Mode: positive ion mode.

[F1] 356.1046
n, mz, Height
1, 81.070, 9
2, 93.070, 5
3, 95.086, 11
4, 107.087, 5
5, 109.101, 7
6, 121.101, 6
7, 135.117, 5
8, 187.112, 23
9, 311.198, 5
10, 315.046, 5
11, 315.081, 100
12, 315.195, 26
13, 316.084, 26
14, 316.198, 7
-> Fragments with one fitting formula: 121.101 C9H13+, 109.101 C8H13+, 95.086 C7H11+, 81.070 C6H9+. Candidate ion formulas, none certain: C19H19NO4P+, score 0.49. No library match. RT = 307 s

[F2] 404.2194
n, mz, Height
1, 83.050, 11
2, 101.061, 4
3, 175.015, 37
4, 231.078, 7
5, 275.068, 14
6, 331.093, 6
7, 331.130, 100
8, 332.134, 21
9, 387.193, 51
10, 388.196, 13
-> Reads as metal adduct ion. RT = 286 s

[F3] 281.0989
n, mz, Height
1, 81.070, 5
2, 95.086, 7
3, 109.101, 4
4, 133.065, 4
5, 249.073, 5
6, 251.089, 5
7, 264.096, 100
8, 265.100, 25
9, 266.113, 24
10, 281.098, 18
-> Fragments with one fitting formula: 95.086 C7H11+, 81.070 C6H9+. Candidate ion formulas, none certain: C18H17OS+, score 0.10. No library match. RT = 304 s

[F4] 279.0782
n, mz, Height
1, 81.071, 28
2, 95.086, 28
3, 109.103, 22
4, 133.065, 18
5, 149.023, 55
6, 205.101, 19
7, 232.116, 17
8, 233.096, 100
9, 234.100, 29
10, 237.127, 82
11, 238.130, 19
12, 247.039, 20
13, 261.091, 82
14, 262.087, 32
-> Fragments with one fitting formula: 95.086 C7H11+, 81.071 C6H9+. Formula: undetermined. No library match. RT = 283 s

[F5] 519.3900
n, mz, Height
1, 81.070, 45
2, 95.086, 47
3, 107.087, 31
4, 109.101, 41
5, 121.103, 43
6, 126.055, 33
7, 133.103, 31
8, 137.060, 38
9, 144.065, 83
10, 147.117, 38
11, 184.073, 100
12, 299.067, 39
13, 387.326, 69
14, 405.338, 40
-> Fragments with one fitting formula: 147.117 C11H15+, 144.065 C6H10NO3+, 109.101 C8H13+, 107.087 C8H11+, 95.086 C7H11+, 81.070 C6H9+. Formula: undetermined. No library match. RT = 294 s

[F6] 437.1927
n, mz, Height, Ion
1, 81.071, 2, C6H9+
2, 95.086, 2, C7H11+
3, 107.086, 1, C8H11+
4, 109.103, 2, 
5, 119.086, 1, C9H11+
6, 121.101, 1, C9H13+
7, 123.118, 1, 
8, 133.103, 1, 
9, 135.119, 1, 
10, 147.044, 1, C9H7O2+
11, 201.167, 1, 
12, 303.120, 11, C15H20NaO5+ (loss of C9H10O)
13, 304.124, 2, 
14, 437.193, 100, C24H30NaO6+ (precursor)
-> Ion formula probably C24H30NaO6+. A better scan would help confirm this. RT = 303 s

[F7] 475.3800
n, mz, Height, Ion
1, 95.086, 48, C7H11+
2, 107.086, 39, C8H11+
3, 109.101, 61, C8H13+
4, 119.086, 45, C9H11+
5, 121.101, 50, C9H13+
6, 127.112, 32, C8H15O+
7, 133.101, 39, C10H13+
8, 135.117, 43, C10H15+
9, 147.117, 32, C11H15+
10, 161.132, 33, C12H17+
11, 177.164, 40, C13H21+
12, 189.164, 100, C14H21+
13, 203.179, 39, C15H23+
14, 475.378, 45, C30H51O4+ (precursor)
-> Ion formula probably C30H51O4+. Likely class: Prenol lipids. RT = 299 s

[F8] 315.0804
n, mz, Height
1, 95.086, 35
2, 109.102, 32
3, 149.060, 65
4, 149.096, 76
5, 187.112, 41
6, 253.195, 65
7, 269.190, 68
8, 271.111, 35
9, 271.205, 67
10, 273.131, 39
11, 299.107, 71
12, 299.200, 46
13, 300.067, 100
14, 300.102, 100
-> Fragments with one fitting formula: 109.102 C8H13+, 95.086 C7H11+. Formula: undetermined. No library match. RT = 303 s

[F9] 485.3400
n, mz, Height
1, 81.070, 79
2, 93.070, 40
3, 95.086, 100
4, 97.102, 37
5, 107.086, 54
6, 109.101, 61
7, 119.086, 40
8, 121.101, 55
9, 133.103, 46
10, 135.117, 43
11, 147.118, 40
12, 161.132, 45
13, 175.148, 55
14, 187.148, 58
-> Fragments with one fitting formula: 161.132 C12H17+, 135.117 C10H15+, 121.101 C9H13+, 119.086 C9H11+, 109.101 C8H13+, 107.086 C8H11+, 97.102 C7H13+, 95.086 C7H11+, 93.070 C7H9+, 81.070 C6H9+. Formula: undetermined. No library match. RT = 278 s

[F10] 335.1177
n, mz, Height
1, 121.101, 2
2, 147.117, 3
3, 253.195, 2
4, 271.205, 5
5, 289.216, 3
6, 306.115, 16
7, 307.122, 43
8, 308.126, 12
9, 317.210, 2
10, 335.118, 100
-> Neutral losses: CO to 307.122. Fragments with one fitting formula: 147.117 C11H15+, 121.101 C9H13+. Candidate ion formulas, none certain: C15H19N4O3S+, score 0.14. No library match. RT = 286 s

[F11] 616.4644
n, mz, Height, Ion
1, 85.103, 23, C6H13+
2, 87.045, 7, C4H7O2+
3, 89.060, 100, C4H9O2+
4, 90.065, 5, 
5, 117.091, 9, C6H13O2+
6, 133.086, 55, C6H13O3+
7, 177.112, 19, C8H17O4+
8, 229.216, 9, C14H29O2+
9, 273.242, 4, C16H33O3+
10, 599.438, 5, C30H63O11+ (loss of NH3)
-> Tentatively CCCCCCCCCCOCCOCCOCCOCCOCCOCCOCCOCCOCCOCCO or a related isomer (C30H62O11, [M+NH4]+). Likely class: Organooxygen compounds. RT = 310 s.
Possible structures for C30H62O11 [M+NH4]+ (probability): CCCCCCCCCCOCCOCCOCCOCCOCCOCCOCCOCCOCCOCCO: 58% | not listed: 42%

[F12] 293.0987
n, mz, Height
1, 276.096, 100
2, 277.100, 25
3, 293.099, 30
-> Candidate ion formulas, none certain: C19H17OS+, score 0.15. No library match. RT = 304 s

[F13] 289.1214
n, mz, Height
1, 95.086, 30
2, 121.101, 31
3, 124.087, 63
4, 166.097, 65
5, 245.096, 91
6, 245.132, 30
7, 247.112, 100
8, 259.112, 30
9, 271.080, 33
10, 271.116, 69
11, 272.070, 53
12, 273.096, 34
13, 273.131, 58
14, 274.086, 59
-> Neutral losses: CH2O to 259.112, C2H2O to 247.112, CO2 to 245.132. Fragments with one fitting formula: 121.101 C9H13+, 95.086 C7H11+. Formula: undetermined. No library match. RT = 303 s

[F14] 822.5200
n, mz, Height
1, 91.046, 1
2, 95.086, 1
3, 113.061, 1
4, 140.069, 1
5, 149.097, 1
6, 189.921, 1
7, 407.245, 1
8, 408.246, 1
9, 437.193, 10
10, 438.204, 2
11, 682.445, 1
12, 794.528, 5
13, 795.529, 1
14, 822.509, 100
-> Neutral losses: CO to 794.528. Fragments with one fitting formula: 113.061 C6H9O2+, 95.086 C7H11+. Formula: undetermined. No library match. RT = 294 s

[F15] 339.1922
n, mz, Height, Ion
1, 81.070, 10, C6H9+
2, 83.086, 7, C6H11+
3, 95.086, 13, C7H11+
4, 105.071, 6, 
5, 107.087, 6, 
6, 109.103, 8, 
7, 121.103, 6, 
8, 137.060, 23, C8H9O2+
9, 295.111, 9, 
10, 299.111, 6, 
11, 321.095, 10, 
12, 321.182, 100, C20H26NaO2+ (loss of H2O)
13, 322.191, 25, C20H27NaO2+•
14, 323.109, 12, 
-> C20H28NaO3+; most likely C20H28O3 as [M+Na]+. No structure assigned. Likely class: Prenol lipids. Another ion of the same compound would help confirm this. RT = 303 s

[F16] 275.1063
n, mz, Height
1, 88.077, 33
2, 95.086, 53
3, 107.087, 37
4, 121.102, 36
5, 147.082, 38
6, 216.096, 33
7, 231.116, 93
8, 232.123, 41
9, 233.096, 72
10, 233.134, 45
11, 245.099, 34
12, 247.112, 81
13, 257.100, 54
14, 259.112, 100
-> Neutral losses: CO to 247.112, C2H2O to 233.096, CO2 to 231.116. Fragments with one fitting formula: 121.102 C9H13+, 95.086 C7H11+. Formula: undetermined. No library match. RT = 293 s

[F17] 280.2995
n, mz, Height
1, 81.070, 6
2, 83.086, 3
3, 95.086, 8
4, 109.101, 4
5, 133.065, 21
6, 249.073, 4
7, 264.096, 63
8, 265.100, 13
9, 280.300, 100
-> Ion formula probably C19H38N+. RT = 306 s

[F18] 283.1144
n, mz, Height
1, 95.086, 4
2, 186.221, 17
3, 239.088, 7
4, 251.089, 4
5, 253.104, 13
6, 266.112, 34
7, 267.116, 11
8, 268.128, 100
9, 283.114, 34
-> Likely calcium adduct ion: CaC14H24OCl+. RT = 310 s

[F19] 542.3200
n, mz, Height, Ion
1, 81.071, 10, C6H9+
2, 86.097, 30, C5H12N+
3, 95.086, 9, C7H11+
4, 104.107, 100, C5H14NO+
5, 107.087, 6, 
6, 146.982, 40, C2H5NaO4P+
7, 184.073, 51, 
8, 199.172, 26, 
9, 270.315, 23, C18H40N+
10, 271.319, 19, 
11, 337.274, 13, 
12, 483.248, 60, C23H41NaO7P+ (loss of C3H9N)
13, 484.252, 18, 
14, 542.319, 30, C26H50NNaO7P+ (precursor)
-> A weak lead: LPC 18:2, C26H50NO7P, [M+Na]+. RT = 302 s

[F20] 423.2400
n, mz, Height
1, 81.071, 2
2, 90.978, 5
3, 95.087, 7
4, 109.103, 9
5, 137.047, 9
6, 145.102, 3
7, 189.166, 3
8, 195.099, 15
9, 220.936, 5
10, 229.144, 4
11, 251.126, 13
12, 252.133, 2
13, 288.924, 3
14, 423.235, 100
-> Fragments with one fitting formula: 145.102 C11H13+, 95.087 C7H11+, 81.071 C6H9+. Formula: undetermined. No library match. RT = 277 s

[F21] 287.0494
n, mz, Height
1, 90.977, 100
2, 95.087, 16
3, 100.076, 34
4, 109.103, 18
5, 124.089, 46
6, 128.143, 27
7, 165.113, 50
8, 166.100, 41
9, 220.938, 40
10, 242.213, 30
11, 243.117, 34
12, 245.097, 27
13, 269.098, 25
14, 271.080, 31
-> Formula: undetermined. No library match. RT = 283 s

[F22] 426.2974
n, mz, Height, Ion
1, 75.045, 90, C3H7O2+
2, 81.071, 23, C6H9+
3, 83.087, 18, C6H11+
4, 85.102, 42, C6H13+
5, 93.071, 18, 
6, 95.086, 31, C7H11+
7, 98.986, 39, 
8, 109.103, 19, 
9, 119.087, 23, 
10, 123.119, 18, 
11, 142.028, 20, 
12, 173.023, 18, 
13, 383.256, 100, C18H40O6P+ (loss of C2H5N)
14, 384.266, 23, 
-> Probably LPE O-15:0, C20H44NO6P, as [M+H]+. RT = 297 s

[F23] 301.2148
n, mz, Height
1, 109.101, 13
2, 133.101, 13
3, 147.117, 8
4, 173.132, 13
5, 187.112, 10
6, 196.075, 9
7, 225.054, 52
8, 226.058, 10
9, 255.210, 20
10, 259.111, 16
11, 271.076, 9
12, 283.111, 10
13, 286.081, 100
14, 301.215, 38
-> Ion formula probably C20H29O2+. A better scan would help confirm this. RT = 308 s

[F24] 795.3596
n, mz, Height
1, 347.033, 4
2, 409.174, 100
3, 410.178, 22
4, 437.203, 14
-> Ion formula probably C36H57O19+. The selected precursor is its M+2 isotope peak. RT = 287 s

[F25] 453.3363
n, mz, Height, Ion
1, 95.086, 51, C7H11+
2, 107.086, 54, C8H11+
3, 109.101, 40, C8H13+
4, 119.086, 58, C9H11+
5, 121.101, 50, C9H13+
6, 133.101, 40, C10H13+
7, 159.117, 42, C12H15+
8, 187.148, 57, C14H19+
9, 189.164, 77, C14H21+
10, 201.164, 100, C15H21+
11, 219.174, 61, C15H23O+
12, 311.258, 59, C19H35O3+ (loss of C11H10)
13, 312.261, 100, 
14, 407.331, 61, C29H43O+ (loss of CH2O2)
-> Ion formula C30H45O3+; adduct and structure open. Likely class: Prenol lipids. RT = 292 s

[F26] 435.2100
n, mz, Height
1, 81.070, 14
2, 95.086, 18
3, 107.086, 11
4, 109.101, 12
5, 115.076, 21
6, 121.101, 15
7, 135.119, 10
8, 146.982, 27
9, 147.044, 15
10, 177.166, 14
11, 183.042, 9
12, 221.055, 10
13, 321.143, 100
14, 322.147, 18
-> Fragments with one fitting formula: 121.101 C9H13+, 109.101 C8H13+, 107.086 C8H11+, 95.086 C7H11+, 81.070 C6H9+. Formula: undetermined. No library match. RT = 309 s

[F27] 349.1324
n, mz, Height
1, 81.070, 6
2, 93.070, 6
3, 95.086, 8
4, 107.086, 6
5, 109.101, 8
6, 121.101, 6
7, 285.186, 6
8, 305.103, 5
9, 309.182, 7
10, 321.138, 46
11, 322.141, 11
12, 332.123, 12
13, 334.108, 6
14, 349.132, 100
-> Neutral losses: CO to 321.138. Fragments with one fitting formula: 121.101 C9H13+, 109.101 C8H13+, 107.086 C8H11+, 95.086 C7H11+, 93.070 C7H9+, 81.070 C6H9+. Formula: undetermined. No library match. RT = 307 s

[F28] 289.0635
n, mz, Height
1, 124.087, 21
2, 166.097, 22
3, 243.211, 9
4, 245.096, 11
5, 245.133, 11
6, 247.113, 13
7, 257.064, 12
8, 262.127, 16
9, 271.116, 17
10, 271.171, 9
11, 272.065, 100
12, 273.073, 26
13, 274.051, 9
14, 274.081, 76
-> Formula: undetermined. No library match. RT = 296 s

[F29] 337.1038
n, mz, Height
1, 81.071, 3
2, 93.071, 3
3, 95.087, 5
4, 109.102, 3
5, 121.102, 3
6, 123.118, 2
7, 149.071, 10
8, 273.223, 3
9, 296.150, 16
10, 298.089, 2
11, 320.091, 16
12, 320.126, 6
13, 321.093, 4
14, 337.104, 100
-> Ion formula probably C18H18NaO5+. A better scan would help confirm this. RT = 278 s

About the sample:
Organism listed for the study: Homo sapiens
Instrument: Q Exactive
Preparation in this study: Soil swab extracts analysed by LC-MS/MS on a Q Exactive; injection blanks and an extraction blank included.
Sample: health: pre rupture; treatment: corpse decomposition; time: 4 days since placement; setting: pine forest; material: soil beneath corpse left hip
Title: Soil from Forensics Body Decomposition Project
